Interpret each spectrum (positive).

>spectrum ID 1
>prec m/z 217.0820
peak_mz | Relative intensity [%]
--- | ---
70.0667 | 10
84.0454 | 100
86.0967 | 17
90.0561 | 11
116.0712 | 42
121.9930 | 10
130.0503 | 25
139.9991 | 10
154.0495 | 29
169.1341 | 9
Likely formula C8H12N2O5 ([M+H]+, ion C8H13N2O5+). It comes off at 0.4 min.
Fragment ions: m/z 84.0454 C4H6NO+ | m/z 86.0967 C5H12N+ | m/z 90.0561 C3H8NO2+ | m/z 116.0712 C5H10NO2+ | m/z 130.0503 C5H8NO3+ | m/z 154.0495 C7H8NO3+

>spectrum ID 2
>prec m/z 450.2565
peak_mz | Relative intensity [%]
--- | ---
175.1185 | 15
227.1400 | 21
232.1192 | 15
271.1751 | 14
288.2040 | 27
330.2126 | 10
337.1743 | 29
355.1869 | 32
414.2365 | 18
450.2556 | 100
Ion formula probably C18H36N5O8+. It comes off at 0.6 min.
Fragment ions: m/z 175.1185 C6H15N4O2+ | m/z 227.1400 C11H19N2O3+ | m/z 288.2040 C12H26N5O3+ | m/z 355.1869 C17H27N2O6+ | m/z 414.2365 C18H32N5O6+ | m/z 450.2556 C18H36N5O8+ precursor

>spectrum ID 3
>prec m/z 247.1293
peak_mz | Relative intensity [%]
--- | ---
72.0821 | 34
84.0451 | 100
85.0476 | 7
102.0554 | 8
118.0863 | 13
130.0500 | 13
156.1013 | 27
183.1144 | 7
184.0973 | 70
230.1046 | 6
Ion formula probably C10H19N2O5+. The call may need more than this one scan. It comes off at 0.7 min.
Fragment ions: m/z 84.0451 C4H6NO+ | m/z 102.0554 C4H8NO2+ | m/z 118.0863 C5H12NO2+ | m/z 130.0500 C5H8NO3+ | m/z 184.0973 C9H14NO3+

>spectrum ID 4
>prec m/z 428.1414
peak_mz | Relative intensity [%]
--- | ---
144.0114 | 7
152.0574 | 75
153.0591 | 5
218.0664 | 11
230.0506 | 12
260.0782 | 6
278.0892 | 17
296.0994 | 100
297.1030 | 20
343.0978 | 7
Likely formula C16H21N5O9 ([M+H]+, ion C16H22N5O9+). It comes off at 0.7 min.
Fragment ions: m/z 152.0574 C5H6N5O+ | m/z 218.0664 C8H12NO6+ | m/z 230.0506 C5H12NO9+ | m/z 278.0892 C11H12N5O4+ | m/z 296.0994 C11H14N5O5+

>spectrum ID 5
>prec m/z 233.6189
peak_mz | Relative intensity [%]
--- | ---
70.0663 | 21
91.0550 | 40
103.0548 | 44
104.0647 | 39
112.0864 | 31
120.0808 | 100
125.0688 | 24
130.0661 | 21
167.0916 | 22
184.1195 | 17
Formula: undetermined. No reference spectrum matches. It comes off at 0.8 min.

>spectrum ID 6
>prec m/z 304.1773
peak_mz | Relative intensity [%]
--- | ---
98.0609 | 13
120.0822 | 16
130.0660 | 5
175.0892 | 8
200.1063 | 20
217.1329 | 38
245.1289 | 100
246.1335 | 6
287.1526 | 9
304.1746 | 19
[M+H]+ of C15H21N5O2; a weak lead is N=C(N)NCCCC1NC(=O)C(Cc2ccccc2)NC1=O or something close to it. Class: Carboxylic acids and derivatives. It comes off at 2.0 min.
Structure candidates for C15H21N5O2 [M+H]+, most likely first: N=C(N)NCCCC1NC(=O)C(Cc2ccccc2)NC1=O (46%) | something else (54%)
Fragment ions: m/z 98.0609 C5H8NO+ | m/z 130.0660 C9H8N+ | m/z 200.1063 C11H12N4+• | m/z 217.1329 C11H15N5+• | m/z 245.1289 C14H17N2O2+ | m/z 304.1746 C15H22N5O2+ precursor

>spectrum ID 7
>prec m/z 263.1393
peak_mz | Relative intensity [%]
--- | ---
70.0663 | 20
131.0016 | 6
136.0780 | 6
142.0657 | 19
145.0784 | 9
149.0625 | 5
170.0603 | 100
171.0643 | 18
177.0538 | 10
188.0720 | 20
By mass alone: 142.0657 C10H8N+. Candidate ion formulas, none certain: C14H19N2O3+ (score 0.27, explains 38%). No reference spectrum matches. It comes off at 2.5 min.

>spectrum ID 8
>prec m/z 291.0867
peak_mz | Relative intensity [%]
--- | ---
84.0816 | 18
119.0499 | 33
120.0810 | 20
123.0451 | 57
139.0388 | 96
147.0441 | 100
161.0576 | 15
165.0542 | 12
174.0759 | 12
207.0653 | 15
By mass alone: 120.0810 C8H10N+, 84.0816 C5H10N+. Possible markers: 120.0810 (phenylalanine immonium), 84.0816 (lysine or pipecolate immonium). Formula: undetermined. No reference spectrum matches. It comes off at 3.0 min.

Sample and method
Source given for the study: food metagenome
Acquired on: maXis
Preparation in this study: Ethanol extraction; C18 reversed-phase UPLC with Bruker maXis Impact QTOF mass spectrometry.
This injection: material: food; method: C18 RP-UPLC, Bruker maXis Impact QTOF; extract: ethanol
Data set: ONR - Human Diet - QTOF
Tags: food
